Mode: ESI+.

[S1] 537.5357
"537.5364","999" <C34H69N2O2+ precursor>
"299.3062","797" <C18H39N2O+>
"282.2800","790" <C18H36NO+>
"281.2960","329" <C18H37N2+>
"300.3105","128"
"283.2807","94"
"301.3193","26"
"535.3618","23"
"121.1063","22"
"196.9486","19"
"520.5367","19"
"519.5273","19"
"285.2471","18"
"297.1277","18"
"236.1836","18"
"299.2625","17"
"282.2173","16"
"126.0988","13"
"171.1031","13"
"534.3745","13"
"533.4818","12"
"344.7788","12"
"534.5869","12"
"263.1248","11"
"264.2805","11"
"373.2562","11"
"531.4466","11"
"336.1501","11"
Interpretation: [M+H]+ of C34H68N2O2; a weak lead is N-[2-(hexadecanoylamino)ethyl]hexadecanamide, CCCCCCCCCCCCCCCC(=O)NCCNC(=O)CCCCCCCCCCCCCCC or something close to it. Class: Fatty Acyls. tR 7.5 min.
Ranked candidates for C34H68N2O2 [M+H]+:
  N-[2-(hexadecanoylamino)ethyl]hexadecanamide, CCCCCCCCCCCCCCCC(=O)NCCNC(=O)CCCCCCCCCCCCCCC (66%)
  not listed (34%)

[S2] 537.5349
"282.2802","999" <C18H36NO+>
"299.3066","494" <C18H39N2O+>
"537.5337","352" <C34H69N2O2+ precursor>
"283.2817","273"
"281.2962","252" <C18H37N2+>
"300.2981","91"
"300.0639","49"
"151.1025","45"
"284.2377","43"
"519.5289","43"
"221.1176","39"
"298.6982","38"
"154.0736","35"
"357.1996","35"
"301.3180","34"
"233.1143","32"
"310.2634","32"
"310.3105","32"
"251.0390","28"
"369.1650","28"
"534.2926","28"
"245.0051","26"
"282.2416","26"
"284.2880","26"
"460.3196","26"
"285.3384","25"
"303.1076","25"
"151.0373","21"
Interpretation: [M+H]+ of C34H68N2O2; a weak lead is N-[2-(hexadecanoylamino)ethyl]hexadecanamide, CCCCCCCCCCCCCCCC(=O)NCCNC(=O)CCCCCCCCCCCCCCC or something close to it. Class: Fatty Acyls. tR 7.5 min.
Ranked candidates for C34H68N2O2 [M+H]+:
  N-[2-(hexadecanoylamino)ethyl]hexadecanamide, CCCCCCCCCCCCCCCC(=O)NCCNC(=O)CCCCCCCCCCCCCCC (69%)
  not listed (31%)

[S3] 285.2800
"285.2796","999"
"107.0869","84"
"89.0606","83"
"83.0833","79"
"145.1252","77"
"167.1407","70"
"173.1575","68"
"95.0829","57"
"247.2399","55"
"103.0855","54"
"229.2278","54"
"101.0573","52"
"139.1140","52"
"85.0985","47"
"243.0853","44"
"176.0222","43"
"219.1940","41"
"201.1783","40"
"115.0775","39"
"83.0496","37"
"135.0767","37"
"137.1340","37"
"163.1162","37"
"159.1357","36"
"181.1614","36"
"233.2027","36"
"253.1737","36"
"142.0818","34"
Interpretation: Best ion formula, uncertain: C18H37O2+. tR 7.6 min.

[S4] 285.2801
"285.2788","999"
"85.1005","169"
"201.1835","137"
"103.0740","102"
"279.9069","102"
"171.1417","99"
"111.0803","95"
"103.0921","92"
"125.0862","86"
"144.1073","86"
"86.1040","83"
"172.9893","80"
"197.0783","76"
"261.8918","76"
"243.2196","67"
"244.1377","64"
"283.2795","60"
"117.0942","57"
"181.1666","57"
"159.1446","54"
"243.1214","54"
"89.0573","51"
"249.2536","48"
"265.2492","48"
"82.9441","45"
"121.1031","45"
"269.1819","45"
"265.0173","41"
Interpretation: Best ion formula, uncertain: C18H37O2+. tR 7.6 min.

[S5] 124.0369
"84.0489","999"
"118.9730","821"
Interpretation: Best ion formula, uncertain: C4H7NNaO2+. A better scan would help confirm this. tR 7.6 min.

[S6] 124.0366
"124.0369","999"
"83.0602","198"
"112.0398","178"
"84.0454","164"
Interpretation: Best ion formula, uncertain: C4H7NNaO2+. A better scan would help confirm this. tR 7.6 min.

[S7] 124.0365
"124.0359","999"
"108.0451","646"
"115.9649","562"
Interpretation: Best ion formula, uncertain: C4H7NNaO2+. A better scan would help confirm this. tR 7.7 min.

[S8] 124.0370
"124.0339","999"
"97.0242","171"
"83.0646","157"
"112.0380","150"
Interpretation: Best ion formula, uncertain: C4H7NNaO2+. A better scan would help confirm this. tR 7.7 min.
